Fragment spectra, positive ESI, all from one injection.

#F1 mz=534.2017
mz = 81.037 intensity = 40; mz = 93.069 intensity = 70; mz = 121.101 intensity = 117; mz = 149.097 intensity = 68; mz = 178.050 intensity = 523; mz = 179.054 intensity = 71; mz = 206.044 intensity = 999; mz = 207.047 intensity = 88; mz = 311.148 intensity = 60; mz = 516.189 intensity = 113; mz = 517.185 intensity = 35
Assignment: Likely formula C26H31NO11 ([M+H]+, ion C26H32NO11+). Confidence 0.89. RT = 2.3 min.
Annotated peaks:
- 516.189 C26H30NO10+ loss of H2O
- 311.148 C16H23O6+
- 206.044 C10H8NO4+
- 178.050 C9H8NO3+
- 149.097 C10H13O+
- 121.101 C9H13+
- 93.069 C7H9+

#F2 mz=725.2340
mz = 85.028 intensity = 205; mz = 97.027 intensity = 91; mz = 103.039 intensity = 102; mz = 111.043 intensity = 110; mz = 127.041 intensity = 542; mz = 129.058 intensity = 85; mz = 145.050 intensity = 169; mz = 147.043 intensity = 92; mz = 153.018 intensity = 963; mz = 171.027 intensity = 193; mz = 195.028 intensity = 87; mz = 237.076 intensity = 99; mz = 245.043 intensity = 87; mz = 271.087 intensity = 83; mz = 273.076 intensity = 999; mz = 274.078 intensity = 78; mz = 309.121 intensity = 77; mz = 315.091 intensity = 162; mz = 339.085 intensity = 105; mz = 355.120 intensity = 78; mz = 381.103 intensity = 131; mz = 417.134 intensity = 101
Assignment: [M+H]+ of C33H40O18; probably Melitidin, CC1OC(OC2C(Oc3cc(O)c4c(c3)OC(c3ccc(O)cc3)CC4=O)OC(COC(=O)CC(C)(O)CC(=O)O)C(O)C2O)C(O)C(O)C1O or a near isomer. Class: Flavonoids. Confidence 0.85. RT = 2.4 min.
Chance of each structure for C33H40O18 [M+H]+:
- Melitidin, CC1OC(OC2C(Oc3cc(O)c4c(c3)OC(c3ccc(O)cc3)CC4=O)OC(COC(=O)CC(C)(O)CC(=O)O)C(O)C2O)C(O)C(O)C1O: 0.50
- CC1OC(OC2C(O)C(Oc3cc(O)c4c(c3)OC(c3ccc(O)cc3)CC4=O)OC(CO)C2OC(=O)CC(C)(O)CC(=O)O)C(O)C(O)C1O: 0.05
- none of these: 0.45
Annotated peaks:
- 381.103 C14H21O12+
- 339.085 C19H15O6+
- 315.091 C10H19O11+
- 309.121 C12H21O9+
- 273.076 C15H13O5+
- 245.043 C13H9O5+
- 237.076 C12H13O5+
- 195.028 C9H7O5+
- 153.018 C7H5O4+
- 147.043 C9H7O2+
- 145.050 C6H9O4+
- 127.041 C6H7O3+
- 111.043 C6H7O2+
- 103.039 C4H7O3+
- 97.027 C5H5O2+
- 85.028 C4H5O2+

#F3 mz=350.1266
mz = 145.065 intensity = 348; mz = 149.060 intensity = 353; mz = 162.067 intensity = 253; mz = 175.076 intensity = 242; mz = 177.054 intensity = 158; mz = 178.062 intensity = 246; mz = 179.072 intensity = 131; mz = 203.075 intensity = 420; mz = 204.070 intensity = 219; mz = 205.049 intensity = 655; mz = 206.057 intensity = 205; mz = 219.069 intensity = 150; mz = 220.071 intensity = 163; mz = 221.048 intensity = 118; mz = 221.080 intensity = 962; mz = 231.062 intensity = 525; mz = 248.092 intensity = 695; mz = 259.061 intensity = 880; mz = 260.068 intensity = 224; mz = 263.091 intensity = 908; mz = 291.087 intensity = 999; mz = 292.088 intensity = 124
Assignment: Tentative composition C17H20NO7+. Confidence 0.79. RT = 2.4 min.
Annotated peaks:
- 291.087 C15H15O6+ loss of C2H5NO
- 263.091 C14H15O5+ loss of C3H5NO2
- 259.061 C14H11O5+ loss of C3H9NO2
- 248.092 C13H14NO4+
- 221.080 C12H13O4+
- 205.049 C11H9O4+
- 177.054 C10H9O3+
- 175.076 C11H11O2+
- 149.060 C9H9O2+
- 145.065 C10H9O+

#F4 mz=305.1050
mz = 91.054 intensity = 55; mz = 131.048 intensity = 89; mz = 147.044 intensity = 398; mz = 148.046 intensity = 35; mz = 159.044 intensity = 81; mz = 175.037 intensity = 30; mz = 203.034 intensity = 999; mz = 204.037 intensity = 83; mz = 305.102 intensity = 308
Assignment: [M+H]+ of C16H16O6, probably Oxypeucedanin, CC(C)(O)C(O)COc1c2ccoc2cc2oc(=O)ccc12. Class: Coumarins and derivatives. Confidence 0.81. RT = 2.6 min.
Chance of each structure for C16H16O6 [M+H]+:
- Oxypeucedanin, CC(C)(O)C(O)COc1c2ccoc2cc2oc(=O)ccc12: 0.81
- none of these: 0.19
Annotated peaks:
- 305.102 precursor
- 203.034 C11H7O4+ (*Oc1c2ccoc2cc2oc(=O)ccc12)
- 159.044 C10H7O2+
- 147.044 C9H7O2+
- 131.048 C9H7O+
- 91.054 C7H7+

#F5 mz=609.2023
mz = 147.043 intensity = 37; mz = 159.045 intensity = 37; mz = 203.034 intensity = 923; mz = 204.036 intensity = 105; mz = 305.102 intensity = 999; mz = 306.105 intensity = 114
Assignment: Tentative composition C32H33O12+. This ion alone may not settle the call. Confidence 0.54. RT = 2.6 min.
Annotated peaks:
- 305.102 C16H17O6+
- 203.034 C11H7O4+

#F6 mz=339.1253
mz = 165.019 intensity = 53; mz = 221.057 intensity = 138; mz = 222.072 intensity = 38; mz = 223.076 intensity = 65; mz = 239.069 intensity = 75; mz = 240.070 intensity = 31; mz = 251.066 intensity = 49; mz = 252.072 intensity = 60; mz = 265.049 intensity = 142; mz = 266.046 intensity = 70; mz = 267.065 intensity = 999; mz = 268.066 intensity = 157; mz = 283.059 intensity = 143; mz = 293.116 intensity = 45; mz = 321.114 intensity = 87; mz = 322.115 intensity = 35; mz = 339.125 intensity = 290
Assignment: Tentative composition C20H19O5+. Confidence 0.78. RT = 2.7 min.
Annotated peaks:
- 339.125 precursor
- 321.114 C20H17O4+ loss of H2O
- 293.116 C19H17O3+ loss of CH2O2
- 283.059 C16H11O5+ loss of C4H8
- 267.065 C16H11O4+ loss of C4H8O
- 265.049 C16H9O4+ loss of C4H10O
- 239.069 C15H11O3+
- 223.076 C15H11O2+
- 165.019 C8H5O4+

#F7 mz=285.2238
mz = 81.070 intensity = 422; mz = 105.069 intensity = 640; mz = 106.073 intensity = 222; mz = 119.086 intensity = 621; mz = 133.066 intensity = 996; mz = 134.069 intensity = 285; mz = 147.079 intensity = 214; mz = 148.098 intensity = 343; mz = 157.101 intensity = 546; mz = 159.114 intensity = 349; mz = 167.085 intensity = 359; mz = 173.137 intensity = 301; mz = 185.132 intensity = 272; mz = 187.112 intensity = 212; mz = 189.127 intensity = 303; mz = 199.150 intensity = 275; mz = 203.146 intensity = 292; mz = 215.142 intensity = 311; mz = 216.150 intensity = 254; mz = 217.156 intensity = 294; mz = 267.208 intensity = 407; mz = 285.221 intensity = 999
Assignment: Tentative composition C20H29O+. Confidence 0.84. RT = 3.2 min.
Chance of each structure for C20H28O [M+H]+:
- Lynestrenol, C#CC1(O)CCC2C3CCC4=CCCCC4C3CCC21C: 0.28
- none of these: 0.72
Annotated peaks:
- 285.221 precursor
- 267.208 C20H27+ loss of H2O
- 217.156 C15H21O+ loss of C5H8
- 215.142 C15H19O+ loss of C5H10
- 199.150 C15H19+ loss of C5H10O
- 189.127 C13H17O+ loss of C7H12
- 187.112 C13H15O+ loss of C7H14
- 185.132 C14H17+
- 157.101 C12H13+
- 147.079 C10H11O+
- 133.066 C9H9O+
- 119.086 C9H11+
- 105.069 C8H9+
- 81.070 C6H9+

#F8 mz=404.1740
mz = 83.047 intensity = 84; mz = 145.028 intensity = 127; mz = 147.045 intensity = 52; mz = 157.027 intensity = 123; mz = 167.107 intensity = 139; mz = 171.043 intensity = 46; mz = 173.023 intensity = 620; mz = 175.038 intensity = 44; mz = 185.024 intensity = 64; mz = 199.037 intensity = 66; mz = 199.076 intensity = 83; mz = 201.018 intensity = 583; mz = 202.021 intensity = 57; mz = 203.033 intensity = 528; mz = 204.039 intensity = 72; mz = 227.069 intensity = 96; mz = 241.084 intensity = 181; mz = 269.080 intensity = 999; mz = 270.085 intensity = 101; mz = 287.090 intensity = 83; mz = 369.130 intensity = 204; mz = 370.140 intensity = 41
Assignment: [M+NH4]+ of C21H22O7; probably CC=C(C)C(=O)OC(COc1c2occc2cc2ccc(=O)oc12)C(C)(C)O or a near isomer. Class: Coumarins and derivatives. Confidence 0.77. RT = 3.3 min.
Chance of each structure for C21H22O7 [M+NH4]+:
- Heraclenol 2'-O-senecioate, CC(C)=CC(=O)OC(COc1c2occc2cc2ccc(=O)oc12)C(C)(C)O: 0.24
- CC=C(C)C(=O)OC(COc1c2occc2cc2ccc(=O)oc12)C(C)(C)O: 0.12
- CC=C(C)C(=O)OC(C)(C)C(O)COc1c2occc2cc2ccc(=O)oc12: 0.05
- none of these: 0.59
Annotated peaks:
- 369.130 C21H21O6+ loss of H2O + NH3
- 287.090 C16H15O5+
- 269.080 C16H13O4+
- 241.084 C15H13O3+
- 227.069 C14H11O3+
- 203.033 C11H7O4+
- 199.076 C13H11O2+
- 199.037 C12H7O3+
- 175.038 C10H7O3+
- 171.043 C11H7O2+
- 167.107 C10H15O2+
- 147.045 C9H7O2+
- 145.028 C9H5O2+

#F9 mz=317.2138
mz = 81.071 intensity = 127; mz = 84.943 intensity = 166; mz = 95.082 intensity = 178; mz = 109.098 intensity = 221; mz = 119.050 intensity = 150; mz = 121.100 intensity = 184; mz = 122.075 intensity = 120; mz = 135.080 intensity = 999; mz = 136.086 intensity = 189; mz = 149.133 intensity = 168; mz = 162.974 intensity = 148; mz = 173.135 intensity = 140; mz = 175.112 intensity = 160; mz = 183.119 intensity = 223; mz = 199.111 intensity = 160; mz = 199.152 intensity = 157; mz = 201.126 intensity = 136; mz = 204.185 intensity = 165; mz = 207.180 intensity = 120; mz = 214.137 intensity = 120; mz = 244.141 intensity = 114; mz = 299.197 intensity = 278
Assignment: Tentative composition C20H29O3+. Confidence 0.76. RT = 3.4 min.
Annotated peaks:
- 299.197 C20H27O2+ loss of H2O
- 201.126 C14H17O+
- 199.111 C14H15O+
- 183.119 C14H15+
- 175.112 C12H15O+
- 149.133 C11H17+
- 135.080 C9H11O+
- 121.100 C9H13+
- 119.050 C8H7O+
- 81.071 C6H9+

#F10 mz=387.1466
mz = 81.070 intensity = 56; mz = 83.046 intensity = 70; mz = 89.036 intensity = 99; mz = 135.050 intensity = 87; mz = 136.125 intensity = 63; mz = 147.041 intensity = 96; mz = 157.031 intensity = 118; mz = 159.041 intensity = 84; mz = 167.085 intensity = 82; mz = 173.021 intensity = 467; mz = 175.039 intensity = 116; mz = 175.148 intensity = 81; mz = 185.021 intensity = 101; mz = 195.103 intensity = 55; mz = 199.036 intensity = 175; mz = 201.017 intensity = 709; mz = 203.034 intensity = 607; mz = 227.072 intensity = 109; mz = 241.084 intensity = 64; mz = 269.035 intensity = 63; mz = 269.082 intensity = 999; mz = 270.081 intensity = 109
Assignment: [M+H]+ of C21H22O7; probably CC=C(C)C(=O)OC(COc1c2occc2cc2ccc(=O)oc12)C(C)(C)O or a near isomer. Confidence 0.76. RT = 3.4 min.
Chance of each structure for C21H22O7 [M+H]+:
- CC=C(C)C(=O)OC(COc1c2occc2cc2ccc(=O)oc12)C(C)(C)O: 0.47
- CC=C(C)C(=O)OC(C)(C)C(O)COc1c2occc2cc2ccc(=O)oc12: 0.17
- Heraclenol 2'-O-senecioate, CC(C)=CC(=O)OC(COc1c2occc2cc2ccc(=O)oc12)C(C)(C)O: 0.11
- none of these: 0.25
Annotated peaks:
- 269.082 C16H13O4+
- 241.084 C15H13O3+
- 227.072 C14H11O3+
- 203.034 C11H7O4+
- 195.103 C11H15O3+
- 175.148 C13H19+
- 175.039 C10H7O3+
- 167.085 C13H11+
- 81.070 C6H9+

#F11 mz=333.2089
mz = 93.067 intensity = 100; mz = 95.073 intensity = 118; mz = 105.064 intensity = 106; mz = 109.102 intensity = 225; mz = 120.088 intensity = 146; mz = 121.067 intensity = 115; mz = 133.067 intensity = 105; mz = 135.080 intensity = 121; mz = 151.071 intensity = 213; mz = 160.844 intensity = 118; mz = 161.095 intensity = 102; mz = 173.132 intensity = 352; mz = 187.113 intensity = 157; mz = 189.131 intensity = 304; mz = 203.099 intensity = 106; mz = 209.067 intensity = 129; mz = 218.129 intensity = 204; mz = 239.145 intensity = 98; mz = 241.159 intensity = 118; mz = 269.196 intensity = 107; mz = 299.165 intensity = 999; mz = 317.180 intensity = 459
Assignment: Tentative composition C20H29O4+. This scan alone may not settle the call. Confidence 0.67. RT = 3.5 min.
Annotated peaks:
- 299.165 C19H23O3+ loss of CH6O
- 241.159 C17H21O+ loss of C3H8O3
- 239.145 C17H19O+ loss of C3H10O3
- 187.113 C13H15O+
- 173.132 C13H17+
- 161.095 C11H13O+
- 135.080 C9H11O+
- 109.102 C8H13+

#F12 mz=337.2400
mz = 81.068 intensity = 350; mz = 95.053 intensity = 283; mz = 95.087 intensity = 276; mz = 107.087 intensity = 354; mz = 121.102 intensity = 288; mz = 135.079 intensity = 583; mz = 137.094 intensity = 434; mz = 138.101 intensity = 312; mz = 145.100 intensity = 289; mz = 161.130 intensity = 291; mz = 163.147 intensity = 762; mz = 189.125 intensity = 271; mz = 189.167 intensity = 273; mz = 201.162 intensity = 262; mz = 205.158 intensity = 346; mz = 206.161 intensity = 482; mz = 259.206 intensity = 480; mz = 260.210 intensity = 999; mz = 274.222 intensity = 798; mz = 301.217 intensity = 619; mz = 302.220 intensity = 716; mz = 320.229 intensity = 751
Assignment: Tentative composition C20H33O4+. Much of the strong signal is not assigned to this ion. RT = 3.5 min

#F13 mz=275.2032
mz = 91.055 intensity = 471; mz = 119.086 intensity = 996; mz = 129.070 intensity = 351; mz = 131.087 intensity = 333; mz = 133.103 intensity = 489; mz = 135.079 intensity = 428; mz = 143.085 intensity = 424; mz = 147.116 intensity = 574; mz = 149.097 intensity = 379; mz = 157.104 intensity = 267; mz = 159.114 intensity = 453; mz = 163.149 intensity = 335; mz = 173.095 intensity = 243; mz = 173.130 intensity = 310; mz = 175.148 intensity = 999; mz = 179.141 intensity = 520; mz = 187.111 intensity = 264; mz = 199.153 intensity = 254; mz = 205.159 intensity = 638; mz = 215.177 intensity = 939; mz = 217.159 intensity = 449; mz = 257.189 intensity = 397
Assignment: Tentative composition C18H27O2+. Confidence 0.85. RT = 3.7 min.
Annotated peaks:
- 257.189 C18H25O+ loss of H2O
- 217.159 C15H21O+ loss of C3H6O
- 215.177 C16H23+ loss of C2H4O2
- 205.159 C14H21O+ loss of C4H6O
- 187.111 C13H15O+ loss of C5H12O
- 179.141 C12H19O+ loss of C6H8O
- 175.148 C13H19+
- 173.095 C12H13O+
- 163.149 C12H19+
- 149.097 C10H13O+
- 147.116 C11H15+
- 143.085 C11H11+
- 135.079 C9H11O+
- 133.103 C10H13+
- 131.087 C10H11+
- 129.070 C10H9+
- 119.086 C9H11+
- 91.055 C7H7+

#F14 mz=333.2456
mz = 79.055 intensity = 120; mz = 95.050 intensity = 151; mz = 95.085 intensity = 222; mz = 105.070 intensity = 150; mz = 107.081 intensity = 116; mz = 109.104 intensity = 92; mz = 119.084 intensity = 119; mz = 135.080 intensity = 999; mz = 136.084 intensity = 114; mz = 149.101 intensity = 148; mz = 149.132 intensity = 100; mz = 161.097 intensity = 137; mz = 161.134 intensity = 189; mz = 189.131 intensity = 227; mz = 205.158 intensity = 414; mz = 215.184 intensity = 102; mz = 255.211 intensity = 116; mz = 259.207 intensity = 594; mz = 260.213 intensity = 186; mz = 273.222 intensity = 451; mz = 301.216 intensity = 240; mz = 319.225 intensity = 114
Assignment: Tentative composition C21H33O3+. Confidence 0.84. RT = 4.1 min.
Chance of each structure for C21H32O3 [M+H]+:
- oxymetholone, CC12CC(=CO)C(=O)CC1CCC1C2CCC2(C)C1CCC2(C)O: 0.11
- none of these: 0.89
Annotated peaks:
- 319.225 C20H31O3+ loss of CH2
- 301.216 C20H29O2+ loss of CH4O
- 273.222 C19H29O+ loss of C2H4O2
- 259.207 C18H27O+ loss of C3H6O2
- 255.211 C19H27+ loss of C2H6O3
- 205.158 C14H21O+
- 161.134 C12H17+
- 161.097 C11H13O+
- 149.132 C11H17+
- 135.080 C9H11O+
- 119.084 C9H11+
- 105.070 C8H9+
- 95.085 C7H11+
- 95.050 C6H7O+
- 79.055 C6H7+

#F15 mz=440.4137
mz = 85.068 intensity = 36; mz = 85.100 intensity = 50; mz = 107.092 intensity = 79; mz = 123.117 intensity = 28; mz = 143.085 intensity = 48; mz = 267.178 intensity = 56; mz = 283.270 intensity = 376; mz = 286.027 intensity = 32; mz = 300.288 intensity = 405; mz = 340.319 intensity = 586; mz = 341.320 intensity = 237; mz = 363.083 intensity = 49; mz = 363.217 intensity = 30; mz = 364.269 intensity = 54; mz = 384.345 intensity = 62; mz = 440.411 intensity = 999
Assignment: Likely formula C27H53NO3 ([M+H]+, ion C27H54NO3+). Confidence 0.81. RT = 4.1 min.
Chance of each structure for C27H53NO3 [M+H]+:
- CCCCCCCCCCCCCCCC(=O)OCCN1C(C)(C)CC(O)CC1(C)C (in silico): 0.22
- none of these: 0.78
Annotated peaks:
- 440.411 precursor
- 384.345 C23H46NO3+ loss of C4H8
- 340.319 C21H42NO2+
- 300.288 C18H38NO2+
- 143.085 C11H11+
- 123.117 C9H15+
- 85.100 C6H13+

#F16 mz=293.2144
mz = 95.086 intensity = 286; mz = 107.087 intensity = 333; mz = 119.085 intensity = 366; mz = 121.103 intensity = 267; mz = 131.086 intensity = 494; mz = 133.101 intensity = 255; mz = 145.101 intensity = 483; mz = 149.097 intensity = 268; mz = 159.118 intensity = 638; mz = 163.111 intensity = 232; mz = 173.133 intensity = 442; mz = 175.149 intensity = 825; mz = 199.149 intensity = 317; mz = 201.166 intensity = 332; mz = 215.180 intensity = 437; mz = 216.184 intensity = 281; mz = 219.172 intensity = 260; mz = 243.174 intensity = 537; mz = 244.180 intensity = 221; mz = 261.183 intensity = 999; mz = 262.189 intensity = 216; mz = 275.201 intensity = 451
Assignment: Tentative composition C18H29O3+. Confidence 0.52. RT = 4.1 min.
Annotated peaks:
- 275.201 C18H27O2+ loss of H2O
- 261.183 C17H25O2+ loss of CH4O
- 243.174 C17H23O+ loss of CH6O2
- 215.180 C16H23+ loss of C2H6O3
- 201.166 C15H21+ loss of C3H8O3
- 199.149 C15H19+ loss of C3H10O3
- 175.149 C13H19+
- 173.133 C13H17+
- 163.111 C11H15O+
- 159.118 C12H15+
- 149.097 C10H13O+
- 145.101 C11H13+
- 133.101 C10H13+
- 131.086 C10H11+
- 119.085 C9H11+
- 107.087 C8H11+
- 95.086 C7H11+

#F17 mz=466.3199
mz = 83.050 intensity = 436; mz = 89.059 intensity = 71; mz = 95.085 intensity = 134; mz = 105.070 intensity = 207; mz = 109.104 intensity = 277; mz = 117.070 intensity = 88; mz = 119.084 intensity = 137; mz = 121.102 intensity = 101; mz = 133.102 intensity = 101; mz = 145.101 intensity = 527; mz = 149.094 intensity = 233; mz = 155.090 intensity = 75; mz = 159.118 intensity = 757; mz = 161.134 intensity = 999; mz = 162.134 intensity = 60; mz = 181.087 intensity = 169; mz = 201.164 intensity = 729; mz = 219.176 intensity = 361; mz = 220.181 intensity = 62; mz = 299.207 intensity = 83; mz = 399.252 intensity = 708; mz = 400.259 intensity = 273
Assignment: Tentative composition C26H44NO6+. Confidence 0.52. RT = 4.2 min.
Annotated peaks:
- 399.252 C25H35O4+ loss of CH9NO2
- 219.176 C15H23O+
- 201.164 C15H21+
- 181.087 C10H13O3+
- 161.134 C12H17+
- 159.118 C12H15+
- 145.101 C11H13+
- 133.102 C10H13+
- 121.102 C9H13+
- 119.084 C9H11+
- 117.070 C9H9+
- 105.070 C8H9+
- 95.085 C7H11+
- 83.050 C5H7O+

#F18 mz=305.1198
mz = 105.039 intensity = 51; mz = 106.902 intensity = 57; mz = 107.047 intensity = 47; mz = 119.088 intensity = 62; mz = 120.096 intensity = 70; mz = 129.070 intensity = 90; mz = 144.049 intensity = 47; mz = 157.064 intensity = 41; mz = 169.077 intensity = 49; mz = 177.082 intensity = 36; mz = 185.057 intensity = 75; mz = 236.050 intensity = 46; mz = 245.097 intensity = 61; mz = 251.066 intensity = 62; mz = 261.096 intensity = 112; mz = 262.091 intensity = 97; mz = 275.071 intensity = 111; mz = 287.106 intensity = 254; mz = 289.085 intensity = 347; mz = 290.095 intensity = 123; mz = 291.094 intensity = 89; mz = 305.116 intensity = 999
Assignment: [M+H]+ of C20H16O3; a weak lead is 8,8-dimethyl-2-phenylpyrano[2,3-f]chromen-4-one, CC1(C)C=Cc2c(ccc3c(=O)cc(-c4ccccc4)oc23)O1 or something close to it. Confidence 0.61. RT = 4.3 min.
Chance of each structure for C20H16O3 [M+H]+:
- 8,8-dimethyl-2-phenylpyrano[2,3-f]chromen-4-one, CC1(C)C=Cc2c(ccc3c(=O)cc(-c4ccccc4)oc23)O1: 0.47
- none of these: 0.53
Annotated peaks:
- 305.116 precursor
- 289.085 C19H13O3+ loss of CH4
- 287.106 C20H15O2+ loss of H2O
- 275.071 C18H11O3+ loss of C2H6
- 245.097 C18H13O+ loss of C2H4O2
- 157.064 C11H9O+
- 129.070 C10H9+

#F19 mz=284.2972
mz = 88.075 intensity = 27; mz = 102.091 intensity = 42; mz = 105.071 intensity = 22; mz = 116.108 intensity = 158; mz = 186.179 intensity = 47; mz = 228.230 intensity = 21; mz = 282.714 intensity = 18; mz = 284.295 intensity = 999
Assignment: Likely formula C18H37NO ([M+H]+, ion C18H38NO+). Confidence 0.81. RT = 4.9 min.
Chance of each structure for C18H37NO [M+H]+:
- N-dodecylhexanamide, CCCCCCCCCCCCNC(=O)CCCCC: 0.22
- N-butyltetradecanamide, CCCCCCCCCCCCCC(=O)NCCCC: 0.15
- Dodecanamide, N-hexyl-, CCCCCCCCCCCC(=O)NCCCCCC: 0.07
- none of these: 0.56
Annotated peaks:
- 284.295 precursor
- 228.230 C14H30NO+ loss of C4H8
- 116.108 C6H14NO+
- 102.091 C5H12NO+
- 88.075 C4H10NO+

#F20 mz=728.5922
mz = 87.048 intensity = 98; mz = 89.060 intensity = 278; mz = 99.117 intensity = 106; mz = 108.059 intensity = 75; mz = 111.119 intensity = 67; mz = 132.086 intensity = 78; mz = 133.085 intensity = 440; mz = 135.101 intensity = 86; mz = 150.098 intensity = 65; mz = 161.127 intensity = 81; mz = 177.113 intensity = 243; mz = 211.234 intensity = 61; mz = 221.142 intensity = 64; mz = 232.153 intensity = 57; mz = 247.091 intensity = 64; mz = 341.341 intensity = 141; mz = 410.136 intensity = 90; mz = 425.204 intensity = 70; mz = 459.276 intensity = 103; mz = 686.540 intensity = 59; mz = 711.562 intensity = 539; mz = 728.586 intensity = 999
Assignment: [M+NH4]+ of C38H78O11; a weak lead is CCCCCCCCCCCCCCCCCCOCCOCCOCCOCCOCCOCCOCCOCCOCCOCCO or something close to it. Confidence 0.67. RT = 5.3 min.
Chance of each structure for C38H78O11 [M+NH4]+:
- CCCCCCCCCCCCCCCCCCOCCOCCOCCOCCOCCOCCOCCOCCOCCOCCO: 0.67
- none of these: 0.33
Annotated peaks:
- 728.586 precursor
- 711.562 C38H79O11+ loss of NH3
- 459.276 C20H43O11+
- 341.341 C22H45O2+
- 232.153 C11H22NO4+
- 135.101 C6H15O3+
- 99.117 C7H15+

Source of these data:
Acquired on: Maxis II HD Bruker q-TOF
Run type: standard
Material: 3-(6,8-dimethoxy-1-oxoisochromen-3-yl)-2-hydroxypropanoic acid
Data set: NIH NGC Natural Products 2406 Standards analyzed by untargeted LC-MS/MS in positive ionization mode - part 1
Repository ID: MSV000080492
